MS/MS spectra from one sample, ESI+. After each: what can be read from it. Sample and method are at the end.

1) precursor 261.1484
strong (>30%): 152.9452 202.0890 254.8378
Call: Best ion formula, uncertain: C16H21O3+. Another ion of the same compound would help confirm this. It comes off at 1647 s. CE 23.

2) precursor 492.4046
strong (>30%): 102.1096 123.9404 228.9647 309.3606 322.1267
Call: Best ion formula, uncertain: C30H54NO4+. A better scan would help confirm this. Much of the strong signal is not assigned to this ion. It comes off at 1647 s. CE 23.

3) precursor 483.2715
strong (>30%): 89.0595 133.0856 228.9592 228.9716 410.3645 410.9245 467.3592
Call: Best ion formula, uncertain: C27H40NaO6+. Another ion of the same compound would help confirm this. Much of the strong signal is not assigned to this ion. It comes off at 1647 s. CE 23.

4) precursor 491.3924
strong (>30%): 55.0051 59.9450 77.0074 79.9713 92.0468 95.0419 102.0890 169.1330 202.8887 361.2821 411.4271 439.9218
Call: Best ion formula, uncertain: C30H52NO4+. The selected precursor is its M+1 isotope peak. It comes off at 1648 s. CE 23.

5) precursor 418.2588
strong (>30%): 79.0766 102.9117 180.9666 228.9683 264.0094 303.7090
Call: Best ion formula, uncertain: C24H36NO5+. A better scan would help confirm this. Much of the strong signal is not assigned to this ion. It comes off at 1648 s. CE 23.

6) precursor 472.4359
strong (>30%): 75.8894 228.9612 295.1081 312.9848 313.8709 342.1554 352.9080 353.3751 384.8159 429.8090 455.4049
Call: Best ion formula, uncertain: C28H58NO4+. A better scan would help confirm this. It comes off at 1649 s. CE 23.

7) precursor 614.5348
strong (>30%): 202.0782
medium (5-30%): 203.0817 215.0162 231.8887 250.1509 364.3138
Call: Best ion formula, uncertain: C36H72NO6+. A better scan would help confirm this. It comes off at 1649 s. CE 23.

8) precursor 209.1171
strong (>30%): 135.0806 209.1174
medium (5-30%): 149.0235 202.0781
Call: C12H17O3+; most likely C12H16O3 as [M+H]+. No structure assigned. (p = 0.80). It comes off at 1650 s. CE 23.
Peak formulas, by exact mass: 135.0806 = C9H11O+ (loss of C3H6O2); 209.1174 = C12H17O3+ precursor

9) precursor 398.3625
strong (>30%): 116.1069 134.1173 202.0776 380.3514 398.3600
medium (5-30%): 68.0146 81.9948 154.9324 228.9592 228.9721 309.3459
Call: Mass differences fit H2O to 380.3514. No formula scored well. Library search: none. It comes off at 1650 s. CE 23.

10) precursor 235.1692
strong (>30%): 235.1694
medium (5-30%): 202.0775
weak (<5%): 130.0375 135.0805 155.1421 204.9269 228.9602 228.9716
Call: Best ion formula, uncertain: C15H23O2+. It comes off at 1650 s. CE 23.

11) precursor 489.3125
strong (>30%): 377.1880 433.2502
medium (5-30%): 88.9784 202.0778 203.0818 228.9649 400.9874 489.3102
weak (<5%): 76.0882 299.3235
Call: Best ion formula, uncertain: C29H46O4P+. A better scan would help confirm this. (p = 0.74) The spectrum may be mixed. It comes off at 1651 s. CE 23.
Peak formulas, by exact mass: 202.0778 = C16H10+•; 377.1880 = C21H30O4P+; 433.2502 = C25H38O4P+ (loss of C4H8); 489.3102 = C29H46O4P+ precursor

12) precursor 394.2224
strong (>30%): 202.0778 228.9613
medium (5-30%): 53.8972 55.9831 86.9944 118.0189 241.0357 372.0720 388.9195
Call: Best ion formula, uncertain: C21H32NO6+. A better scan would help confirm this. It comes off at 1651 s. CE 23.

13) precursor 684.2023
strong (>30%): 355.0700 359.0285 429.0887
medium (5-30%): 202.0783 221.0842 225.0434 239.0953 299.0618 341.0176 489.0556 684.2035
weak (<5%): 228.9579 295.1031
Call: Likely siloxane background ion. (p = 0.95). It comes off at 1651 s. CE 23.

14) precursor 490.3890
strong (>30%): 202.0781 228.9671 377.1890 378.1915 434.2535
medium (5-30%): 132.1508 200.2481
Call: Best ion formula, uncertain: C30H52NO4+. A better scan would help confirm this. It comes off at 1652 s. CE 23.

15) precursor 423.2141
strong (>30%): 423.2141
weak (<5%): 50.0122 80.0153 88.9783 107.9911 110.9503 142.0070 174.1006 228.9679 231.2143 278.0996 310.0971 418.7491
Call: Best ion formula, uncertain: C24H32NaO5+. Another ion of the same compound would help confirm this. It comes off at 1652 s. CE 23.

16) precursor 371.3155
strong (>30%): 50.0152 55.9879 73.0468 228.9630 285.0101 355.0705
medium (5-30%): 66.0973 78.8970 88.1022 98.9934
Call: Likely siloxane background ion. A better scan would help confirm this. (p = 0.93). It comes off at 1653 s. CE 23.

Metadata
Source: Homo sapiens
MS platform: Thermo Orbitrap Exploris 240
Sample metadata: time: 24 hours post infection; material: cultured fibroblast cells; treatment: HCMV infection (TB40/E-GFP); strain: HFF-hTERT fibroblasts; chromatography: Reversed phase; Phenomenex Kinetex C18 (100 x 2.1mm,2.6um)
Dataset: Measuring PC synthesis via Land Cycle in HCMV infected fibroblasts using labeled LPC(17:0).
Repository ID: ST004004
